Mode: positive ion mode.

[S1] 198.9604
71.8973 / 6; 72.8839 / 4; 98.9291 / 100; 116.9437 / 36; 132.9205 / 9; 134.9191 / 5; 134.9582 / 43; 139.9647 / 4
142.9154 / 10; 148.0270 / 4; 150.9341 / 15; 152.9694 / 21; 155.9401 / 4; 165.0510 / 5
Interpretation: Reads as inorganic or metal-containing ion. Estimated probability 0.80. It comes off at 4.8 min.

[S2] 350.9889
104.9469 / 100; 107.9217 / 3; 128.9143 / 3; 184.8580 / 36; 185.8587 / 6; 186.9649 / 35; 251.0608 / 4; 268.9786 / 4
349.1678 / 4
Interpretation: Reads as inorganic or metal-containing ion. Estimated probability 0.80. It comes off at 6.2 min.

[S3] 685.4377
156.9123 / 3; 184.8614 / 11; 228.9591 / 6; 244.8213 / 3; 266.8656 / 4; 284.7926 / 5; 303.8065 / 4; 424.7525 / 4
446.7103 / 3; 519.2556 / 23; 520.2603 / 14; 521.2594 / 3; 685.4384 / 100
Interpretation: Ion formula C42H63NaO4P+; adduct and structure open. This ion alone may not settle the call. It comes off at 6.3 min.

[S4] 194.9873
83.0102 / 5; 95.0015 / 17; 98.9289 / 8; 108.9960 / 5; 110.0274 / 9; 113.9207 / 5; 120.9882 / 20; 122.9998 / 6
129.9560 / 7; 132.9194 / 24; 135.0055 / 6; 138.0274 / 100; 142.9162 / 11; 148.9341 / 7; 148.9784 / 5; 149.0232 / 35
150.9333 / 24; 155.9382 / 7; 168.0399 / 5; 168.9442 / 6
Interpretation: Reads as inorganic or metal-containing ion. This scan alone may not settle the call. Estimated probability 0.78. It comes off at 4.6 min.

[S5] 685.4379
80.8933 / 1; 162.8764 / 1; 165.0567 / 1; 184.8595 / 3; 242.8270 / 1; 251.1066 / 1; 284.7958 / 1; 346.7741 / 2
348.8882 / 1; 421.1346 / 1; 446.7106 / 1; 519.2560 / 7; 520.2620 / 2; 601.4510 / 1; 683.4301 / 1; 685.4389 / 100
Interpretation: Ion formula probably C42H63NaO4P+. This ion alone may not settle the call. It comes off at 6.8 min.

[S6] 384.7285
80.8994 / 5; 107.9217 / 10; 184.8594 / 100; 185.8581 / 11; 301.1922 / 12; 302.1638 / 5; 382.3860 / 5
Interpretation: Reads as inorganic or metal-containing ion. Estimated probability 0.80. It comes off at 6.4 min.

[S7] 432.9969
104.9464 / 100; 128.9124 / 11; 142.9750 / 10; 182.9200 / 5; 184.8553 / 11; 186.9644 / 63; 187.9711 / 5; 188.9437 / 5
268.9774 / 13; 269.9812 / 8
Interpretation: Reads as inorganic or metal-containing ion. Estimated probability 0.80. It comes off at 5.8 min.

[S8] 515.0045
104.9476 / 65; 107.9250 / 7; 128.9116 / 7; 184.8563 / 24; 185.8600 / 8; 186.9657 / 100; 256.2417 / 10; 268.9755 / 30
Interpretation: Reads as inorganic or metal-containing ion. Estimated probability 0.80. It comes off at 6.0 min.

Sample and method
Organism: Akkermansia muciniphila
MS platform: impact HD
Preparation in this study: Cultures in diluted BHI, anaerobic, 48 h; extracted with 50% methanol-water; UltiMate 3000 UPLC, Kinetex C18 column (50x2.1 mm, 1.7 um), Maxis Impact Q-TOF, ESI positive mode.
This injection: extract: 50% methanol-water; medium: diluted BHI; treatment: no supplement (control); time: 48 h; strain: ATCC BAA-835; setting: anaerobic
Study: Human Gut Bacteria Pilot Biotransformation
